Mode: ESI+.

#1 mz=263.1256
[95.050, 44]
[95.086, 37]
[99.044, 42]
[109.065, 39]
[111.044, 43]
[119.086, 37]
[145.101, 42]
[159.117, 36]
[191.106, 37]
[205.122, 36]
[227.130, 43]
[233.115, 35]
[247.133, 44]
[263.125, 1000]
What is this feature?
Best ion formula, uncertain: C13H20NaO4+. Another ion of the same compound would help confirm this. tR 3.0 min.
Annotated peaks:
  m/z 263.125 C13H20NaO4+ precursor
  m/z 233.115 C12H18NaO3+ (CH2O lost)
  m/z 205.122 C13H17O2+ (H3NaO2 lost)
  m/z 191.106 C12H15O2+ (CH5NaO2 lost)
  m/z 159.117 C12H15+
  m/z 145.101 C11H13+
  m/z 119.086 C9H11+
  m/z 111.044 C6H7O2+
  m/z 109.065 C7H9O+
  m/z 99.044 C5H7O2+
  m/z 95.086 C7H11+
  m/z 95.050 C6H7O+

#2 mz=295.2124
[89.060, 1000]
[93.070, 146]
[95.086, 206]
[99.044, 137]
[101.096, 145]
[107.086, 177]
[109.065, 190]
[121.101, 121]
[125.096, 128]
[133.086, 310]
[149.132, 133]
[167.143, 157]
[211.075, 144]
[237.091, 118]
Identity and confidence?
Fragments with one fitting formula: 133.086 C6H13O3+, 101.096 C6H13O+, 95.086 C7H11+, 93.070 C7H9+, 89.060 C4H9O2+. Tentative formulas, best first: C14H31O6+ (87% of fragment height). tR 3.1 min.

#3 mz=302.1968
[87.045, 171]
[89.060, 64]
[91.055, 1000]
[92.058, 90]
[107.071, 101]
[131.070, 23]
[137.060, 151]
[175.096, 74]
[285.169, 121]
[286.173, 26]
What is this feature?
Likely 2-[2-[2-(2-phenylmethoxyethoxy)ethoxy]ethoxy]ethanol, OCCOCCOCCOCCOCc1ccccc1 (C15H24O5, [M+NH4]+). tR 3.2 min.
Annotated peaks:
  m/z 285.169 C15H25O5+ (NH3 lost)
  m/z 175.096 C8H15O4+
  m/z 137.060 C8H9O2+
  m/z 107.071 C4H11O3+ (piece *OCCOCCO)
  m/z 91.055 C7H7+ benzyl/tropylium
  m/z 89.060 C4H9O2+ (piece *CCOCCO)
  m/z 87.045 C4H7O2+
Ranked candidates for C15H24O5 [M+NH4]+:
  2-[2-[2-(2-phenylmethoxyethoxy)ethoxy]ethoxy]ethanol, OCCOCCOCCOCCOCc1ccccc1, p=0.73
  something else, p=0.27

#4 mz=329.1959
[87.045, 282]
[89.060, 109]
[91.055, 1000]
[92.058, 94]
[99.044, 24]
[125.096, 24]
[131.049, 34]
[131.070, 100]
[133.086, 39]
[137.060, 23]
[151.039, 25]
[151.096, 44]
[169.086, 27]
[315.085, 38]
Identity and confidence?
Tentatively OCCOCCOCCOCCOCCOCc1ccccc1 (C17H28O6, [M+H]+). tR 3.3 min.
Annotated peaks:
  m/z 151.096 C6H15O4+
  m/z 131.070 C6H11O3+
  m/z 91.055 C7H7+
  m/z 89.060 C4H9O2+
  m/z 87.045 C4H7O2+
Ranked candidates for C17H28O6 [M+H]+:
  OCCOCCOCCOCCOCCOCc1ccccc1, p=0.59
  something else, p=0.41

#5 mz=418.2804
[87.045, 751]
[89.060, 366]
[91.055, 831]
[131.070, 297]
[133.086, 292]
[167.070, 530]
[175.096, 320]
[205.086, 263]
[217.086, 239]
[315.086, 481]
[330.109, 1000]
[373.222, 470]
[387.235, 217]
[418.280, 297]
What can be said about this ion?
Mass differences fit C2H7N to 373.222. Fragments with one fitting formula: 133.086 C6H13O3+, 131.070 C6H11O3+, 91.055 C7H7+, 89.060 C4H9O2+, 87.045 C4H7O2+. tR 3.3 min.

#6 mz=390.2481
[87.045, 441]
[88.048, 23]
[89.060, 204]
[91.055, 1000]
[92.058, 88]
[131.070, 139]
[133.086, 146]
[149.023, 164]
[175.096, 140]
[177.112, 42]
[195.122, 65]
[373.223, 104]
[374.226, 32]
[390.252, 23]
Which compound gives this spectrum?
Likely OCCOCCOCCOCCOCCOCCOCc1ccccc1 (C19H32O7, [M+NH4]+). tR 3.4 min.
Annotated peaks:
  m/z 390.252 C19H36NO7+ precursor
  m/z 373.223 C19H33O7+ (NH3 lost)
  m/z 195.122 C8H19O5+ (piece *OCCOCCOCCOCCO)
  m/z 177.112 C8H17O4+ (piece *CCOCCOCCOCCO)
  m/z 175.096 C8H15O4+
  m/z 149.023 C8H5O3+
  m/z 133.086 C6H13O3+ (piece *CCOCCOCCO)
  m/z 131.070 C6H11O3+
  m/z 91.055 C7H7+ benzyl/tropylium
  m/z 89.060 C4H9O2+ (piece *CCOCCO)
  m/z 87.045 C4H7O2+
Ranked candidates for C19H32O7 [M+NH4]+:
  OCCOCCOCCOCCOCCOCCOCc1ccccc1, p=0.73
  something else, p=0.27

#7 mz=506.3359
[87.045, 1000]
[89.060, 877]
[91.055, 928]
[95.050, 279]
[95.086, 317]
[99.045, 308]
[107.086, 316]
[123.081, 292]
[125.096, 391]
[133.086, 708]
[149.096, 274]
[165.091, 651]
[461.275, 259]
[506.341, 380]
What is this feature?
Fragments with one fitting formula: 149.096 C10H13O+, 133.086 C6H13O3+, 125.096 C8H13O+, 107.086 C8H11+, 99.045 C5H7O2+, 95.086 C7H11+, 95.050 C6H7O+, 91.055 C7H7+, 89.060 C4H9O2+, 87.045 C4H7O2+. tR 3.5 min.

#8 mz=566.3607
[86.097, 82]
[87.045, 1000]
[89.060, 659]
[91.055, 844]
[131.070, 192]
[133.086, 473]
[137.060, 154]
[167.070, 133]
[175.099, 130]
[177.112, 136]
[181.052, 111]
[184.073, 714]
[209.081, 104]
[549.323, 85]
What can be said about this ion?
Fragments with one fitting formula: 133.086 C6H13O3+, 131.070 C6H11O3+, 91.055 C7H7+, 89.060 C4H9O2+, 87.045 C4H7O2+, 86.097 C5H12N+. tR 3.6 min.

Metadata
Listed for the study as a whole: Homo sapiens, environmental samples
Acquired on: Orbitrap (Q-Exactive)
Preparation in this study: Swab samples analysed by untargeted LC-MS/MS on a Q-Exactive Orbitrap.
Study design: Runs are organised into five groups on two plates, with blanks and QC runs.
Material: swab
